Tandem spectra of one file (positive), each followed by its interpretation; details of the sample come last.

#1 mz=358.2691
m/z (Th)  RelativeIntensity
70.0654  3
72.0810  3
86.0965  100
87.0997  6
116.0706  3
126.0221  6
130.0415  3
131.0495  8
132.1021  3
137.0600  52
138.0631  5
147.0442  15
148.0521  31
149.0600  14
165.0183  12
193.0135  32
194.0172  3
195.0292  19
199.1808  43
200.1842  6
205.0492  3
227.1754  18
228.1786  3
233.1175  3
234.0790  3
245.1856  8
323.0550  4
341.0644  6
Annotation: [M+H]+ of C18H35N3O4; a weak lead is Leu-Leu-Ile, CCC(C)C(NC(=O)C(CC(C)C)NC(=O)C(N)CC(C)C)C(=O)O or something close to it. Confidence 0.51. Retention 160 s.
Structure candidates for C18H35N3O4 [M+H]+, most likely first: 12% Leu-leu-leu, CC(C)CC(N)C(=O)NC(CC(C)C)C(=O)NC(CC(C)C)C(=O)O; 5% Leu-Leu-Ile, CCC(C)C(NC(=O)C(CC(C)C)NC(=O)C(N)CC(C)C)C(=O)O; 4% Ile-Ile-Ile, CCC(C)C(N)C(=O)NC(C(=O)NC(C(=O)O)C(C)CC)C(C)CC; 4% Leu-Ile-Leu, CCC(C)C(NC(=O)C(N)CC(C)C)C(=O)NC(CC(C)C)C(=O)O; 3% Ile-Ile-Leu, CCC(C)C(N)C(=O)NC(C(=O)NC(CC(C)C)C(=O)O)C(C)CC; 72% something else
Annotated peaks: 245.1856 C12H25N2O3+; 227.1754 C12H23N2O2+; 199.1808 C11H23N2O+; 165.0183 C8H5O4+; 149.0600 C9H9O2+; 148.0521 C9H8O2+•; 147.0442 C9H7O2+; 137.0600 C8H9O2+; 131.0495 C9H7O+; 86.0965 C5H12N+

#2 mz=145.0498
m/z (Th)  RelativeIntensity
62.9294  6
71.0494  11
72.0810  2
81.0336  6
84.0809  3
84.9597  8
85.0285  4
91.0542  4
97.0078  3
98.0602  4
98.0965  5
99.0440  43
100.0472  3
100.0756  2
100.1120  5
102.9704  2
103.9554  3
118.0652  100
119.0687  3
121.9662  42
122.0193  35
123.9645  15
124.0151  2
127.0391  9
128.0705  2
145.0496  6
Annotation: Composition C6H9O4+; not identified further. Some main peaks are unassigned, so the spectrum may be mixed. Retention 159 s.

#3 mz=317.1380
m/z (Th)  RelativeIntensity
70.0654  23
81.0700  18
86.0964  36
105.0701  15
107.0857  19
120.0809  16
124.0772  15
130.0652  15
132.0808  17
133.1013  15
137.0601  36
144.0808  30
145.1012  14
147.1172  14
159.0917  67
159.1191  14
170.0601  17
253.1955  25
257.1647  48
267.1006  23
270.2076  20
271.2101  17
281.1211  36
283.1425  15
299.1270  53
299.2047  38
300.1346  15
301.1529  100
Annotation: Losses from the precursor: H2O to 299.1270. Small ions: 159.0917 C10H11N2+, 147.1172 C11H15+, 145.1012 C11H13+, 144.0808 C10H10N+, 133.1013 C10H13+, 132.0808 C9H10N+, 130.0652 C9H8N+, 120.0809 C8H10N+, 107.0857 C8H11+, 105.0701 C8H9+, 86.0964 C5H12N+, 81.0700 C6H9+, 70.0654 C4H8N+. No formula scored well. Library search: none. Retention 157 s.

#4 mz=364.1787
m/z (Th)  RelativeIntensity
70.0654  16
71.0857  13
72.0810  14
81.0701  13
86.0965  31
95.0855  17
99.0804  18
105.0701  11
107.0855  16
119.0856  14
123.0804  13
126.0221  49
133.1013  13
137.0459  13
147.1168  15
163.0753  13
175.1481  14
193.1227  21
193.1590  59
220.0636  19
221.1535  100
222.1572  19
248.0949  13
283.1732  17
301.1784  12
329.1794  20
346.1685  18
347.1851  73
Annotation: Tentatively the lipid FA 14:2;O2 amide of taurine (C16H29NO6S, [M+H]+). A better scan would help confirm this. Confidence 0.63. Retention 160 s.
Annotated peaks: 346.1685 C16H28NO5S+ (H2O lost); 248.0949 C10H18NO4S+; 221.1535 C14H21O2+; 220.0636 C8H14NO4S+; 193.1590 C13H21O+; 193.1227 C12H17O2+; 175.1481 C13H19+; 163.0753 C10H11O2+; 147.1168 C11H15+; 133.1013 C10H13+; 126.0221 C2H8NO3S+; 123.0804 C8H11O+; 119.0856 C9H11+; 107.0855 C8H11+; 105.0701 C8H9+; 99.0804 C6H11O+; 95.0855 C7H11+; 86.0965 C5H12N+; 81.0701 C6H9+; 72.0810 C4H10N+; 71.0857 C5H11+; 70.0654 C4H8N+

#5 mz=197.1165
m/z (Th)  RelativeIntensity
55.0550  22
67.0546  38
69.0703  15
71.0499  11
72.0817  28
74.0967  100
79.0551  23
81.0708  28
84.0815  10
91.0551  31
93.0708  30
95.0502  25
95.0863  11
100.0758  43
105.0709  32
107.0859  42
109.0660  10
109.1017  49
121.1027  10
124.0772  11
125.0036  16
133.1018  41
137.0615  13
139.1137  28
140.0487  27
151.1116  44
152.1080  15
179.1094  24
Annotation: Composition C11H17O3+; not identified further. Confidence 0.99. Retention 161 s.
Structure candidates for C11H16O3 [M+H]+, most likely first: 26% Loliolide, CC1(C)CC(O)CC2(C)OC(=O)C=C12; 4% CC1(C)CC(C(=O)O)C2C(=O)CCC21; 70% something else
Annotated peaks: 151.1116 C10H15O+ (CH2O2 lost); 133.1018 C10H13+ (CH2O2 + H2O lost); 109.1017 C8H13+ (C3H4O3 lost); 107.0859 C8H11+ (C3H6O3 lost); 105.0709 C8H9+ (C3H8O3 lost); 95.0863 C7H11+; 95.0502 C6H7O+; 93.0708 C7H9+; 91.0551 C7H7+; 81.0708 C6H9+; 79.0551 C6H7+; 71.0499 C4H7O+; 69.0703 C5H9+; 67.0546 C5H7+; 55.0550 C4H7+

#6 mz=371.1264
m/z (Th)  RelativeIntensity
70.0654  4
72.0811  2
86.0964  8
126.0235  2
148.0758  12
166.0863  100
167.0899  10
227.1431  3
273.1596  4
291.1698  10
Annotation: Losses from the precursor: SO3 to 291.1698. Small ions: 86.0964 C5H12N+. Candidate ion formulas, none certain: C16H23N2O6S+ (82% of fragment height). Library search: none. Retention 158 s.

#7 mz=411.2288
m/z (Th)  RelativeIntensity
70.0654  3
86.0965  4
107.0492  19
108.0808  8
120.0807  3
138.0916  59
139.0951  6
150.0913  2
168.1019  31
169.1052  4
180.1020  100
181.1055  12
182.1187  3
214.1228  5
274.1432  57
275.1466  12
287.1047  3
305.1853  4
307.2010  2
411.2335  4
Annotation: Likely formula C24H30N2O4 ([M+H]+, ion C24H31N2O4+). Confidence 0.87. Retention 159 s.
Annotated peaks: 305.1853 C17H25N2O3+; 274.1432 C16H20NO3+; 214.1228 C14H16NO+; 180.1020 C10H14NO2+; 168.1019 C9H14NO2+; 138.0916 C8H12NO+; 108.0808 C7H10N+; 107.0492 C7H7O+; 86.0965 C5H12N+

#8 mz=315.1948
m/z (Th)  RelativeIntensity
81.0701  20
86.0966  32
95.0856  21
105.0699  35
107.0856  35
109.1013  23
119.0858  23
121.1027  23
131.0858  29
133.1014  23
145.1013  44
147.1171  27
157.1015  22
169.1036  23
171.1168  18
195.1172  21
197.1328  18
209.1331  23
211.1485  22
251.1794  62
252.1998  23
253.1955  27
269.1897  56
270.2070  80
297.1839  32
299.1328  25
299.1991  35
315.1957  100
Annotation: Losses from the precursor: H2O to 297.1839, CH2O2 to 269.1897, CH2O2 + H2O to 251.1794. Small ions: 171.1168 C13H15+, 157.1015 C12H13+, 147.1171 C11H15+, 145.1013 C11H13+, 133.1014 C10H13+, 131.0858 C10H11+, 119.0858 C9H11+, 109.1013 C8H13+, 107.0856 C8H11+, 105.0699 C8H9+, 95.0856 C7H11+, 86.0966 C5H12N+, 81.0701 C6H9+. No formula scored well. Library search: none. Retention 158 s.

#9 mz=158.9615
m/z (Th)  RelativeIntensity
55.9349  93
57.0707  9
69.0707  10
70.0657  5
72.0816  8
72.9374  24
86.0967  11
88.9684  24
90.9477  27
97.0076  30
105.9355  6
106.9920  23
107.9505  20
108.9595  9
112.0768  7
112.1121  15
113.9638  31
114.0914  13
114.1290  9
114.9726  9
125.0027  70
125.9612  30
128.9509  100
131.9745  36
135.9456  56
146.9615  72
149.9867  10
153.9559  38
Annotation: Reads as inorganic or metal-containing ion. Confidence 0.80. Retention 158 s.

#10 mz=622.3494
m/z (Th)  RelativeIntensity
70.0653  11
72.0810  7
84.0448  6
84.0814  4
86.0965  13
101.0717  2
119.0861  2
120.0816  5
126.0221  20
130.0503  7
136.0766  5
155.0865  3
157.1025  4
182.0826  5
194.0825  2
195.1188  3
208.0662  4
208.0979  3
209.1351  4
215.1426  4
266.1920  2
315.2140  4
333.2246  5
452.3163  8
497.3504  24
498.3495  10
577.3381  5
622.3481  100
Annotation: Small ions: 155.0865 C12H11+, 136.0766 C8H10NO+, 130.0503 C5H8NO3+, 120.0816 C8H10N+, 119.0861 C9H11+, 101.0717 C4H9N2O+, 86.0965 C5H12N+, 84.0814 C5H10N+, 84.0448 C4H6NO+, 72.0810 C4H10N+, 70.0653 C4H8N+. No formula scored well. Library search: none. Retention 159 s.

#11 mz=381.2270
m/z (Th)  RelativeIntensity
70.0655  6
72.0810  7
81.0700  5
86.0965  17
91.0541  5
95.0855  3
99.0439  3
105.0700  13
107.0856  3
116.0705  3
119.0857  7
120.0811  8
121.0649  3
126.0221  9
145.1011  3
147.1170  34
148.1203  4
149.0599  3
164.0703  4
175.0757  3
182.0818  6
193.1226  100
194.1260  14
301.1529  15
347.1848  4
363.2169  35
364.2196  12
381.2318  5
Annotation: Losses from the precursor: H2O to 363.2169. Small ions: 147.1170 C11H15+, 120.0811 C8H10N+, 119.0857 C9H11+, 105.0700 C8H9+, 91.0541 C7H7+, 86.0965 C5H12N+, 72.0810 C4H10N+, 70.0655 C4H8N+. No formula scored well. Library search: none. Retention 160 s.

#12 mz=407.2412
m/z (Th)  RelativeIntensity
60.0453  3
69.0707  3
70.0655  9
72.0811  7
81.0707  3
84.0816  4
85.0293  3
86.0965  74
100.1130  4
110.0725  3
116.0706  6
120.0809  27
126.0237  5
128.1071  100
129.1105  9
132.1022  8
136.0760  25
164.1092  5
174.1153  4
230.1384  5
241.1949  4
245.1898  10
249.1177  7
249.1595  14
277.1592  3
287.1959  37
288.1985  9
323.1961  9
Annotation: Small ions: 120.0809 C8H10N+, 116.0706 C5H10NO2+, 86.0965 C5H12N+, 72.0811 C4H10N+, 70.0655 C4H8N+. No formula scored well. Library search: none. Retention 157 s.

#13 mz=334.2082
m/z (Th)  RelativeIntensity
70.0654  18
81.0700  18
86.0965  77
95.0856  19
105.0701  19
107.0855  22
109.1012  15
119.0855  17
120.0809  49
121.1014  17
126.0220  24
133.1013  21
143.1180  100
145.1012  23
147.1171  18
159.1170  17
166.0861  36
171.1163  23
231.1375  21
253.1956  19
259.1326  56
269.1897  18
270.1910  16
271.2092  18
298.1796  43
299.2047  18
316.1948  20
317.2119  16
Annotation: Losses from the precursor: CH2O2 + H2O to 270.1910. Small ions: 147.1171 C11H15+, 133.1013 C10H13+, 121.1014 C9H13+, 120.0809 C8H10N+, 119.0855 C9H11+, 109.1012 C8H13+, 107.0855 C8H11+, 105.0701 C8H9+, 95.0856 C7H11+, 86.0965 C5H12N+, 81.0700 C6H9+, 70.0654 C4H8N+. No formula scored well. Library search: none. Retention 159 s.

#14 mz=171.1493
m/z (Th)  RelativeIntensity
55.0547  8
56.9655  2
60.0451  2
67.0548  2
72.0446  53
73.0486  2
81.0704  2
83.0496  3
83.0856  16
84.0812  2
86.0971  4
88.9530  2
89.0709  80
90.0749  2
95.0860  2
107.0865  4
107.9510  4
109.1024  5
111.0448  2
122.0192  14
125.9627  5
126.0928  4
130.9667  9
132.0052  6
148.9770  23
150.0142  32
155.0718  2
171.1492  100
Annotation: [M+H]+ of C9H18N2O; best candidate, uncertain: 3-Cyclohexyl-1,1-dimethylurea, CN(C)C(=O)NC1CCCCC1. Confidence 0.62. Retention 160 s.
Structure candidates for C9H18N2O [M+H]+, most likely first: 62% 3-Cyclohexyl-1,1-dimethylurea, CN(C)C(=O)NC1CCCCC1; 38% something else
Annotated peaks: 171.1492 C9H19N2O+ precursor; 107.0865 C8H11+ (CH8N2O lost); 89.0709 C3H9N2O+ (C6H10 lost); 86.0971 C5H12N+ (C4H7NO lost); 83.0856 C6H11+ (C3H8N2O lost); 83.0496 C5H7O+ (C4H12N2 lost); 72.0446 C3H6NO+ (C6H13N lost); 55.0547 C4H7+

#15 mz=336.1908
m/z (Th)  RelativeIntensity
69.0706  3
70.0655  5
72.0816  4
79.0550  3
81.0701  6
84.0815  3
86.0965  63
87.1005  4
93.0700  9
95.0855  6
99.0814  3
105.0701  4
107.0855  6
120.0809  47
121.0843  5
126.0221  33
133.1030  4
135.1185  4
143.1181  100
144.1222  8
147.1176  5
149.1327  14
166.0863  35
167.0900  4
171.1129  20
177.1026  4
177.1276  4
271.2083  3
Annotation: [M+H]+ of C17H25N3O4; a weak lead is Gly-Leu-Phe, CC(C)CC(NC(=O)CN)C(=O)NC(Cc1ccccc1)C(=O)O or something close to it. Confidence 0.51. Retention 158 s.
Structure candidates for C17H25N3O4 [M+H]+, most likely first: 12% Gly-Leu-Phe, CC(C)CC(NC(=O)CN)C(=O)NC(Cc1ccccc1)C(=O)O; 4% Gly-Ile-Phe, CCC(C)C(NC(=O)CN)C(=O)NC(Cc1ccccc1)C(=O)O; 84% something else
Annotated peaks: 177.1276 C12H17O+; 177.1026 C10H13N2O+; 171.1129 C8H15N2O2+; 166.0863 C9H12NO2+; 149.1327 C11H17+; 147.1176 C11H15+; 143.1181 C7H15N2O+; 120.0809 C8H10N+; 107.0855 C8H11+; 105.0701 C8H9+; 95.0855 C7H11+; 93.0700 C7H9+; 86.0965 C5H12N+; 81.0701 C6H9+; 70.0655 C4H8N+

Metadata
Sample origin: Mus musculus
Mass spectrometer: Q-Exactive
Preparation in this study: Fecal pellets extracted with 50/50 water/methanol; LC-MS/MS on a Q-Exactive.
Genotype: LDLR knockout
Setting: In chamber
Material: feces
Treatment: intermittent hypoxia (IHH)
Time: collection 10
Dose: 8 weeks
Cage: 1
Latitude and longitude as deposited: 32.84 N, 117.26 W
Extract: 50/50 water/methanol
Medium: high-fat diet
Data set: Mouse Fecal Metabolites
MassIVE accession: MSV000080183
